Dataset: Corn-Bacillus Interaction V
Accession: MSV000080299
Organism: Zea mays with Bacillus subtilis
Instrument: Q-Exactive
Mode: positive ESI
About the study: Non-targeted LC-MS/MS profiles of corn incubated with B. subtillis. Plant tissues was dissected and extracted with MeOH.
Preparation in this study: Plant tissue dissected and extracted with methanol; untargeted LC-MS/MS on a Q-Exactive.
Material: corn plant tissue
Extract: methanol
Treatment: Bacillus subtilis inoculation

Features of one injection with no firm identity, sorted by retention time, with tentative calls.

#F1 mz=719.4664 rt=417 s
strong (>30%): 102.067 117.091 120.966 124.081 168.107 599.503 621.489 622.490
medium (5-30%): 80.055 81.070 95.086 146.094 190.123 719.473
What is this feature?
Best ion formula, uncertain: C39H69NaO8P+. This ion alone may not settle the call.

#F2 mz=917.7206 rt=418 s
strong (>30%): 917.725 [C57H98NaO7+ precursor]
medium (5-30%): 81.071 [C6H9+] 93.071 95.086 [C7H11+] 107.086 [C8H11+] 109.102 [C8H13+] 121.102 [C9H13+] 133.088 319.227 [C20H31O3+] 637.492 638.495
weak (<5%): 135.118 [C10H15+] 147.118 654.362
Identity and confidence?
Best ion formula, uncertain: C57H98NaO7+.

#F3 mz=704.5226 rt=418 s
strong (>30%): 95.086 [C7H11+] 575.503 [C37H67O4+ (CH8NO4P lost)] 576.507
medium (5-30%): 81.070 [C6H9+] 83.086 [C6H11+] 85.101 [C6H13+] 93.070 [C7H9+] 97.101 [C7H13+] 109.101 [C8H13+] 123.117 [C9H15+] 169.026 [C4H10O5P+] 577.514
weak (<5%): 79.054 [C6H7+] 121.101 [C9H13+]
Identity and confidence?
Likely formula C38H71O8P ([M+NH4]+, ion C38H75NO8P+). Class: Glycerophospholipids.
Ranked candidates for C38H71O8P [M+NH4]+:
CCCCCC=CCC=CCCCCCCCC(=O)OC(COC(=O)CCCCCCCCCCCCCCC)COP(=O)(O)OC, p=0.30
CCCCCC=CCC=CCCCCCCCC(=O)OCC(COP(=O)(O)OC)OC(=O)CCCCCCCCCCCCCCC (in silico), p=0.04
none of these, p=0.66

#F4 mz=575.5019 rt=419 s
strong (>30%): 81.070 [C6H9+] 95.086 [C7H11+] 109.101 [C8H13+] 575.503 [C37H67O4+ precursor]
medium (5-30%): 79.054 [C6H7+] 83.086 [C6H11+] 85.101 [C6H13+] 93.070 [C7H9+] 97.102 107.085 [C8H11+] 121.101 [C9H13+] 123.117 [C9H15+] 239.237 [C16H31O+] 447.347 [C28H47O4+ (C9H20 lost)]
Identity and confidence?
Best ion formula, uncertain: C37H67O4+. This spectrum alone may not be enough to confirm it.
